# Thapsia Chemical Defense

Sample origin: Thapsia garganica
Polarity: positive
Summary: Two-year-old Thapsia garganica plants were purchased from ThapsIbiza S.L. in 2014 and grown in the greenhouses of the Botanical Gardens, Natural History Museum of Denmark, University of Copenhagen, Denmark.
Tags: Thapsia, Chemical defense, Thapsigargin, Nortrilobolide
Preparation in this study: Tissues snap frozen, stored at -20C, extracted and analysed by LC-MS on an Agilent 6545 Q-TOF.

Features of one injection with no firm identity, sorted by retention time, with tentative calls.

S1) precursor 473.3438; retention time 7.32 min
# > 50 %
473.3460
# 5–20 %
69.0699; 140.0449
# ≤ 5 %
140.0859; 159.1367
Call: Ion formula probably C24H50NaO7+. A better scan would help confirm this.

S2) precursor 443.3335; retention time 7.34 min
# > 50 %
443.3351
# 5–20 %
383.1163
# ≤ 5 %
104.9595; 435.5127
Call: Ion formula probably C23H48NaO6+. A better scan would help confirm this.

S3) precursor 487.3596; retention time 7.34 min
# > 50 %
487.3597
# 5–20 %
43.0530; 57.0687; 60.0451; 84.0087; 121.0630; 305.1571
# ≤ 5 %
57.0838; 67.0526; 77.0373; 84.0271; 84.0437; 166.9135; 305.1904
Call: Ion formula probably C25H52NaO7+. A better scan would help confirm this.

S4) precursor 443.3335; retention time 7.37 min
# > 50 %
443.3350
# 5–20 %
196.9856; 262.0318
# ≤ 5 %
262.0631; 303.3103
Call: Ion formula probably C23H48NaO6+. A better scan would help confirm this.

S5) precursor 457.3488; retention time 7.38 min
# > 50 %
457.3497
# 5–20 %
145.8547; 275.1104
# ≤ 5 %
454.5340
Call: Ion formula probably C24H50NaO6+. A better scan would help confirm this.

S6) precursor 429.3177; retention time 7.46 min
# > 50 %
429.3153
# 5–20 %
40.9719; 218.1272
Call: Ion formula probably C22H46NaO6+. A better scan would help confirm this.

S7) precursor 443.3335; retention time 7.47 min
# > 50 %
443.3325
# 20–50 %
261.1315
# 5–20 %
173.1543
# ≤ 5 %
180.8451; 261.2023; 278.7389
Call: Ion formula probably C23H48NaO6+. A better scan would help confirm this.

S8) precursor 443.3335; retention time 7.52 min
# > 50 %
443.3331 [C23H48NaO6+ precursor]
# 20–50 %
261.1307 [C10H22NaO6+]
Call: Likely formula C23H48O6 ([M+Na]+, ion C23H48NaO6+). Estimated probability 0.78.
Ranked candidates for C23H48O6 [M+Na]+: CCCCCCCCCCCC(C)OCCOCCOCCOCCOCCO (in silico): 0.07; 2-[2-[2-[2-(2-tridecoxyethoxy)ethoxy]ethoxy]ethoxy]ethanol, CCCCCCCCCCCCCOCCOCCOCCOCCOCCO: 0.07; CCCCCCCCCC(CCC)OCCOCCOCCOCCOCCO: 0.04; none of these: 0.82

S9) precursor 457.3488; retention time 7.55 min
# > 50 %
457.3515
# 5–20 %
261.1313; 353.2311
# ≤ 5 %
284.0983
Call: Ion formula C24H50NaO6+; adduct and structure open. A better scan would help confirm this.

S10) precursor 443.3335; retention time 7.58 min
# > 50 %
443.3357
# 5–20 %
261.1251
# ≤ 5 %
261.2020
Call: Ion formula probably C23H48NaO6+. A better scan would help confirm this.

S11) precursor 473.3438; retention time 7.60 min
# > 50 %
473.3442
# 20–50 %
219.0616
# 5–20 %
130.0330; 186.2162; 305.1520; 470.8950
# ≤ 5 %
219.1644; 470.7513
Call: Ion formula probably C24H50NaO7+.

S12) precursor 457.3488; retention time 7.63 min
# > 50 %
457.3453 [C24H50NaO6+ precursor]
# 20–50 %
261.1308 [C10H22NaO6+]
# 5–20 %
307.2641; 311.1846
# ≤ 5 %
262.0796; 287.9044; 385.8665
Call: Ion formula probably C24H50NaO6+. Estimated probability 0.51.
Ranked candidates for C24H50O6 [M+Na]+: CCCCCCCCCCCCCCOCCOCCOCCOCCOCCO: 0.28; none of these: 0.72

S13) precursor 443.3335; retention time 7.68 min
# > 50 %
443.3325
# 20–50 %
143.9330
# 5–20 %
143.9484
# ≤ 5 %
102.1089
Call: Ion formula probably C23H48NaO6+. A better scan would help confirm this.

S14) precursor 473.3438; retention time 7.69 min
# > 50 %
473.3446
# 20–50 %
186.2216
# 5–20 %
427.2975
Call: Ion formula probably C24H50NaO7+. A better scan would help confirm this.

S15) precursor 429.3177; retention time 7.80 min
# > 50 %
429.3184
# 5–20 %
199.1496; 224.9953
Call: Ion formula probably C22H46NaO6+. A better scan would help confirm this.

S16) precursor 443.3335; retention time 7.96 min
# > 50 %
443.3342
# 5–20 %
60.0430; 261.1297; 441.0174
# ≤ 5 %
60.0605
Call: Ion formula probably C23H48NaO6+.

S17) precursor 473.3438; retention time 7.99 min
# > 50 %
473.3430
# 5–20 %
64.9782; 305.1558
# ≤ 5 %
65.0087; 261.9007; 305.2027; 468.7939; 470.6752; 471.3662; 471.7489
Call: Likely formula C24H50O7 ([M+Na]+, ion C24H50NaO7+).

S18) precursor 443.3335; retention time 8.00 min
# > 50 %
443.3342 [C23H48NaO6+ precursor]
# 20–50 %
261.1301 [C10H22NaO6+]
# 5–20 %
60.0421
# ≤ 5 %
231.1152; 440.8763
Call: Ion formula probably C23H48NaO6+. A better scan would help confirm this. Estimated probability 0.88.
Ranked candidates for C23H48O6 [M+Na]+: 2-[2-[2-[2-(2-tridecoxyethoxy)ethoxy]ethoxy]ethoxy]ethanol, CCCCCCCCCCCCCOCCOCCOCCOCCOCCO: 0.14; CCCCCCCCC(CCCC)OCCOCCOCCOCCOCCO: 0.07; CCCCCCCC(CCCCC)OCCOCCOCCOCCOCCO: 0.05; CC(C)CCCCCCCCCCOCCOCCOCCOCCOCCO: 0.04; CCCCCCCCCC(CCC)OCCOCCOCCOCCOCCO: 0.03; none of these: 0.67

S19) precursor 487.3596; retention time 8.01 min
# > 50 %
487.3607 [C25H52NaO7+ precursor]
# 20–50 %
305.1566 [C12H26NaO7+]
# 5–20 %
306.1606
# ≤ 5 %
305.2056; 306.1938
Call: Ion formula probably C25H52NaO7+. Estimated probability 0.56.
Ranked candidates for C25H52O7 [M+Na]+: CCCCCCCCCCCCCOCCOCCOCCOCCOCCOCCO: 0.46; none of these: 0.54

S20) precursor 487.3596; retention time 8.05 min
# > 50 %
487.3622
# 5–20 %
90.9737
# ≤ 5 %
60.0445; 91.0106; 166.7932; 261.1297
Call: Ion formula probably C25H52NaO7+. A better scan would help confirm this.

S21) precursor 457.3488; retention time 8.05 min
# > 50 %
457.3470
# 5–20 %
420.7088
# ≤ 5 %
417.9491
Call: Ion formula probably C24H50NaO6+. A better scan would help confirm this.

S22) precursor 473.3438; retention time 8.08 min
# > 50 %
473.3453 [C24H50NaO7+ precursor]
# 5–20 %
87.0435 [C4H7O2+]
# ≤ 5 %
87.0868; 439.8325
Call: [M+Na]+ of C24H50O7; a weak lead is Hexaethylene glycol monododecyl ether, CCCCCCCCCCCCOCCOCCOCCOCCOCCOCCO or something close to it. A better scan would help confirm this. Estimated probability 0.64.
Ranked candidates for C24H50O7 [M+Na]+: Hexaethylene glycol monododecyl ether, CCCCCCCCCCCCOCCOCCOCCOCCOCCOCCO: 0.64; none of these: 0.36

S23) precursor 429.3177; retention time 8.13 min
# > 50 %
429.3188 [C22H46NaO6+ precursor]
# 20–50 %
107.0859 [C8H11+]; 261.1293 [C10H22NaO6+]
# 5–20 %
230.2438; 392.3966; 417.2248
Call: Ion formula probably C22H46NaO6+. A better scan would help confirm this. Estimated probability 0.86.

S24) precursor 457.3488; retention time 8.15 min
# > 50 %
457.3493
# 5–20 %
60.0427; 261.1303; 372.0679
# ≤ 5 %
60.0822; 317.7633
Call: Ion formula probably C24H50NaO6+. A better scan would help confirm this.

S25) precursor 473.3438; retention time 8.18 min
# > 50 %
473.3438 [C24H50NaO7+ precursor]
# 5–20 %
60.0430; 429.2826 [C21H42NaO7+]
# ≤ 5 %
305.1571 [C12H26NaO7+]
Call: Likely formula C24H50O7 ([M+Na]+, ion C24H50NaO7+). A better scan would help confirm this. Estimated probability 0.71.
Ranked candidates for C24H50O7 [M+Na]+: Hexaethylene glycol monododecyl ether, CCCCCCCCCCCCOCCOCCOCCOCCOCCOCCO: 0.29; none of these: 0.71

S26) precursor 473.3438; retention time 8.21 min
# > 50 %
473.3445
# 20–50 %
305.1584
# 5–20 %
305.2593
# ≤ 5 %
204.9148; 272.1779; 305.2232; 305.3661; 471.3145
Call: Ion formula probably C24H50NaO7+.

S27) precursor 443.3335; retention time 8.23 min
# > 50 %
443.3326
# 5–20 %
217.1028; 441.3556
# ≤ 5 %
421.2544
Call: Ion formula probably C23H48NaO6+. A better scan would help confirm this.

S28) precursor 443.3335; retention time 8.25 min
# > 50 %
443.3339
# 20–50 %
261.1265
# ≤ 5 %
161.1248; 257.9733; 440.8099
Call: Ion formula probably C23H48NaO6+. A better scan would help confirm this.

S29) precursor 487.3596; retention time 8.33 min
# > 50 %
487.3601 [C25H52NaO7+ precursor]
# 5–20 %
305.1570 [C12H26NaO7+]
# ≤ 5 %
97.8862; 418.4015
Call: [M+Na]+ of C25H52O7; a weak lead is CCCCCCCCCCCCCOCCOCCOCCOCCOCCOCCO or something close to it. Estimated probability 0.53.
Ranked candidates for C25H52O7 [M+Na]+: CCCCCCCCCCCCCOCCOCCOCCOCCOCCOCCO: 0.53; CC(C)CCCCCCCCCCOCCOCCOCCOCCOCCOCCO: 0.03; none of these: 0.44
